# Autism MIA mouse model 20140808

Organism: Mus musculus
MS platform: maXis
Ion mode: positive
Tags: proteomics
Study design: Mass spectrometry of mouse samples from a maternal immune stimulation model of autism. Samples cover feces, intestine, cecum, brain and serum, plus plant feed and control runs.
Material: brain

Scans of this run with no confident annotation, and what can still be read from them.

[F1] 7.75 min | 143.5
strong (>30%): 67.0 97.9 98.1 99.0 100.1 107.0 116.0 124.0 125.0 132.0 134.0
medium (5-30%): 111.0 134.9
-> Reads as inorganic or metal-containing ion.

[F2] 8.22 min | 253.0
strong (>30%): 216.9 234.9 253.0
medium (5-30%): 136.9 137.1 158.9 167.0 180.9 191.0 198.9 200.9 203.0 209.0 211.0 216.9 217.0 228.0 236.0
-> Reads as inorganic or metal-containing ion.

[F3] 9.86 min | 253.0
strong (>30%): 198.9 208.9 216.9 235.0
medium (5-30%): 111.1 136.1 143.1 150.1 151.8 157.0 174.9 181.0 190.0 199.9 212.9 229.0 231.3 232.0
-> Reads as inorganic or metal-containing ion.

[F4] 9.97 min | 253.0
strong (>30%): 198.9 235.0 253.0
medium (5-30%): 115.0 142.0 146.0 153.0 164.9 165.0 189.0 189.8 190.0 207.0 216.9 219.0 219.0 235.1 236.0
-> Reads as inorganic or metal-containing ion.

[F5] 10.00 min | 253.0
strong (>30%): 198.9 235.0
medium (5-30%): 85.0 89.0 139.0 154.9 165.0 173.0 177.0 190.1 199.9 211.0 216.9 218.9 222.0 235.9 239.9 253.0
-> Reads as inorganic or metal-containing ion.

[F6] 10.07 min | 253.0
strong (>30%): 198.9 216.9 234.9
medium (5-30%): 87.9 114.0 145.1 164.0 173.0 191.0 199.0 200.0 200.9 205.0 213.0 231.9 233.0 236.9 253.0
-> Reads as inorganic or metal-containing ion.

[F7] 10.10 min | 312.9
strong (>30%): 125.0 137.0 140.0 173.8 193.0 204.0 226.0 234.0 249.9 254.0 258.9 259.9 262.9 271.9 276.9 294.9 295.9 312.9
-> Reads as inorganic or metal-containing ion.

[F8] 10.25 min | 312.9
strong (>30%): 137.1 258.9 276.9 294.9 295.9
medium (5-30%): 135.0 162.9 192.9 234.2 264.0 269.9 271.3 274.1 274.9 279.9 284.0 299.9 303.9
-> Reads as inorganic or metal-containing ion.

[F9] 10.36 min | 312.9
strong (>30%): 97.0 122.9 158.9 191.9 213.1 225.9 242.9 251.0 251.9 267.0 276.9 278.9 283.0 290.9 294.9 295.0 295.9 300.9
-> Reads as inorganic or metal-containing ion.

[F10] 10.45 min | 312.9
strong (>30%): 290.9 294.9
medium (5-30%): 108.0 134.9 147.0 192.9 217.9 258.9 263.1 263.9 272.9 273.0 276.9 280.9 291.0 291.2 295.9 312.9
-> Reads as inorganic or metal-containing ion.

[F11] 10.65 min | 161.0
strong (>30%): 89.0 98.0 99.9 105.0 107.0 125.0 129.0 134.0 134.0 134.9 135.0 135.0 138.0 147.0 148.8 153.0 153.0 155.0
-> Reads as inorganic or metal-containing ion.

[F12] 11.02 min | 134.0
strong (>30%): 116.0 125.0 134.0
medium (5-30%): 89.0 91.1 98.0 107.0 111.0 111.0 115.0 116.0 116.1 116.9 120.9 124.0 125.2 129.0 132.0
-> Reads as inorganic or metal-containing ion.

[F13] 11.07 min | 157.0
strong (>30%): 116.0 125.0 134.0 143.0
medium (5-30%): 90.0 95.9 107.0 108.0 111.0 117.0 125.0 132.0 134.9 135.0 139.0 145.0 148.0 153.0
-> Reads as inorganic or metal-containing ion.

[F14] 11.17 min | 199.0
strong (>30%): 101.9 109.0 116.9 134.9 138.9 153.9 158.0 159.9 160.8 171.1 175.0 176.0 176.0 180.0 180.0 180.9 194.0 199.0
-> Reads as inorganic or metal-containing ion.

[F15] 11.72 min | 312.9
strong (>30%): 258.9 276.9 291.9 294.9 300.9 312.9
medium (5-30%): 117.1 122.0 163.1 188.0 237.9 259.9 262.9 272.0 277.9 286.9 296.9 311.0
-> Reads as inorganic or metal-containing ion.

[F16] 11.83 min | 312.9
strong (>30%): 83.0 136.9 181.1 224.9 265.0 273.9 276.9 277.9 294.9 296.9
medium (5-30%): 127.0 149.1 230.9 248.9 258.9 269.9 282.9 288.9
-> Reads as inorganic or metal-containing ion.

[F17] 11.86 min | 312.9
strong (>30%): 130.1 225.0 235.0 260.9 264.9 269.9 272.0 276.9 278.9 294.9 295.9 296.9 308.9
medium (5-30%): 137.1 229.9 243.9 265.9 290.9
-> Reads as inorganic or metal-containing ion.

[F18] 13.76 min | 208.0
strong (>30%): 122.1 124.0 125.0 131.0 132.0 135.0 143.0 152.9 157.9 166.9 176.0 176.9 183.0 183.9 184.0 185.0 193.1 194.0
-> Reads as inorganic or metal-containing ion.

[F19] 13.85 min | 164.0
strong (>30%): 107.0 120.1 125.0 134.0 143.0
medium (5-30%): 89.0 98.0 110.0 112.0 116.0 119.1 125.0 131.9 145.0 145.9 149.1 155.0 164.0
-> Reads as inorganic or metal-containing ion.

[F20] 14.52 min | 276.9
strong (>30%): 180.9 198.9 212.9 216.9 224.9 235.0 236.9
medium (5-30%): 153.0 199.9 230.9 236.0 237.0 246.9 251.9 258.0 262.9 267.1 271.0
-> Reads as inorganic or metal-containing ion.

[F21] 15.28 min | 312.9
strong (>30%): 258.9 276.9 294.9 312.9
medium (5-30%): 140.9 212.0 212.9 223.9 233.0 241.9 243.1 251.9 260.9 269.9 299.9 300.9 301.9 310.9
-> Reads as inorganic or metal-containing ion.

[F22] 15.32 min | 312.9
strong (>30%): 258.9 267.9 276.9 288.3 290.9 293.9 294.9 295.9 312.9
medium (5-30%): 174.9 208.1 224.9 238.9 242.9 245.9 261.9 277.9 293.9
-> Reads as inorganic or metal-containing ion.

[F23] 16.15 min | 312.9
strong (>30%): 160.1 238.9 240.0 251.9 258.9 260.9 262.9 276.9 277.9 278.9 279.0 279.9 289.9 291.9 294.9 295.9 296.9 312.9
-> Reads as inorganic or metal-containing ion.

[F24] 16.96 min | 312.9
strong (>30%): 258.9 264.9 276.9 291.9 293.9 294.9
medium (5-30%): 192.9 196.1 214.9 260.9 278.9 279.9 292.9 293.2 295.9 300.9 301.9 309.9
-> Reads as inorganic or metal-containing ion.

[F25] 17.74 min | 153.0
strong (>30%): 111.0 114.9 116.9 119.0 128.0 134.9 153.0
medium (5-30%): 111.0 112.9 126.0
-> Reads as inorganic or metal-containing ion.
